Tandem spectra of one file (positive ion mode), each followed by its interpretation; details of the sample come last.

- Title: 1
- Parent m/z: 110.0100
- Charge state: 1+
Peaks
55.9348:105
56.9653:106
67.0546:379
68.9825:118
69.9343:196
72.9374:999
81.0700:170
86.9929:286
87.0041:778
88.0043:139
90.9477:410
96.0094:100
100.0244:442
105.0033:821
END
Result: Likely magnesium adduct ion: MgC3H4NO2+. Estimated probability 0.83. Elutes at 0.1 min.

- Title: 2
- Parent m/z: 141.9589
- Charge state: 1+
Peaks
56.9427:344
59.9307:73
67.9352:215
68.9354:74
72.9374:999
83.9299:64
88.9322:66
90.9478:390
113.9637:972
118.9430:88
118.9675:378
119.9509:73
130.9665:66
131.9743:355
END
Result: Reads as inorganic or metal-containing ion. Estimated probability 0.80. Elutes at 0.1 min.

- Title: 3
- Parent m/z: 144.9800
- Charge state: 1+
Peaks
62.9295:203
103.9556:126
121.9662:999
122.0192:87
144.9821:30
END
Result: Reads as inorganic or metal-containing ion. A better scan would help confirm this. Estimated probability 0.78. Elutes at 0.1 min.

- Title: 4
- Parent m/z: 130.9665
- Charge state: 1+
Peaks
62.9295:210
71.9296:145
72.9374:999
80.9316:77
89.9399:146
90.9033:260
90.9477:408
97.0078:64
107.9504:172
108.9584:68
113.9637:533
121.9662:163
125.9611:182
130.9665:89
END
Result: Reads as inorganic or metal-containing ion. Estimated probability 0.80. Elutes at 0.1 min.

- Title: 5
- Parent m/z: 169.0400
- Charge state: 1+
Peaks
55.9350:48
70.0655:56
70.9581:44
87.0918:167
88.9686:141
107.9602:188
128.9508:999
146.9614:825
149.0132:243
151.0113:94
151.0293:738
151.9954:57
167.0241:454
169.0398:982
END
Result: Neutral losses: H2O to 151.0293. No confident formula. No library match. Elutes at 0.2 min.

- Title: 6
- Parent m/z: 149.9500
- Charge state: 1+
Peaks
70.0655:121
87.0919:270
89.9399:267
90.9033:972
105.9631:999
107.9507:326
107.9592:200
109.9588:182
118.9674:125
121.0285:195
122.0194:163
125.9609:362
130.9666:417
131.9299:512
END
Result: Reads as inorganic or metal-containing ion. Estimated probability 0.80. Elutes at 0.2 min.

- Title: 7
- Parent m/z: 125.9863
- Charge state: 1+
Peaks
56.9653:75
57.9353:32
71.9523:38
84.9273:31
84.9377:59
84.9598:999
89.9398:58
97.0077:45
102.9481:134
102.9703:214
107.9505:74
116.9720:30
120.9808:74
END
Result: Reads as inorganic or metal-containing ion. Estimated probability 0.80. Elutes at 0.2 min.

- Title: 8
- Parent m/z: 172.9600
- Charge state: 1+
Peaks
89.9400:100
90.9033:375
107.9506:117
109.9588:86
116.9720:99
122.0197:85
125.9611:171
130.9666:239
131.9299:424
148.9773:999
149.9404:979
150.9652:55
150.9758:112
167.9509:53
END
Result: Reads as inorganic or metal-containing ion. Estimated probability 0.80. Elutes at 0.2 min.

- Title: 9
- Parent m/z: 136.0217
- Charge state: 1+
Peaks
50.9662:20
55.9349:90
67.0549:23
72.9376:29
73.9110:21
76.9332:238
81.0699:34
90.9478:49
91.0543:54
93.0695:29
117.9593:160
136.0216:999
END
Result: Reads as inorganic or metal-containing ion. Estimated probability 0.80. Elutes at 0.2 min.

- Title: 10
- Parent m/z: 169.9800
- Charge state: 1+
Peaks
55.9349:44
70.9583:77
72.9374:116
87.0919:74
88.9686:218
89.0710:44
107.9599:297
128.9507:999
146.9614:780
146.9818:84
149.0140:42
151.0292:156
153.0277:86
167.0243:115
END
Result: Reads as inorganic or metal-containing ion. Estimated probability 0.80. Elutes at 0.2 min.

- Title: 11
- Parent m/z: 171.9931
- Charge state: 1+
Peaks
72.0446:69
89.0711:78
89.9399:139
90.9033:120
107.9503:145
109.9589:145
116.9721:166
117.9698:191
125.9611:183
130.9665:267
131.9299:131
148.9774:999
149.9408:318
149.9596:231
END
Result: Reads as inorganic or metal-containing ion. Estimated probability 0.80. Elutes at 0.2 min.

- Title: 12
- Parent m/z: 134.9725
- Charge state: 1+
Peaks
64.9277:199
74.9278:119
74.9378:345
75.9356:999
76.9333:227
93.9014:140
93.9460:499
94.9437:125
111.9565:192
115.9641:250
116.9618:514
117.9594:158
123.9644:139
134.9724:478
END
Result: Reads as inorganic or metal-containing ion. Estimated probability 0.80. Elutes at 0.2 min.

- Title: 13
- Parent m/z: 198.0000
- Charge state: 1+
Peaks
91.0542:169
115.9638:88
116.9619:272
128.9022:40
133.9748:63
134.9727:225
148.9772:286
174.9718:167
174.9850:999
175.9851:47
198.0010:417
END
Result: Reads as inorganic or metal-containing ion. Estimated probability 0.80. Elutes at 0.2 min.

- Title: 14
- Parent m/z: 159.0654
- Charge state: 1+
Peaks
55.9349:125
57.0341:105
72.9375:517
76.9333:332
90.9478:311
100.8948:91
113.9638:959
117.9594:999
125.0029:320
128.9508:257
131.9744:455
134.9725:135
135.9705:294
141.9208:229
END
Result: Reads as inorganic or metal-containing ion. A better scan would help confirm this. Estimated probability 0.78. Elutes at 0.3 min.

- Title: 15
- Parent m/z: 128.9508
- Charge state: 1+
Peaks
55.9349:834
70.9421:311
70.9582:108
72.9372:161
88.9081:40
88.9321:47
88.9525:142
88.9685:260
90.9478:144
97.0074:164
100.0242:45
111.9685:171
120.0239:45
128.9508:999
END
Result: Reads as inorganic or metal-containing ion. Estimated probability 0.80. Elutes at 0.3 min.

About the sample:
Instrument: Q Exactive
Run type: blank
Method: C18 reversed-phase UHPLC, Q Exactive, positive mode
Dataset: SEED - Rat Cecum
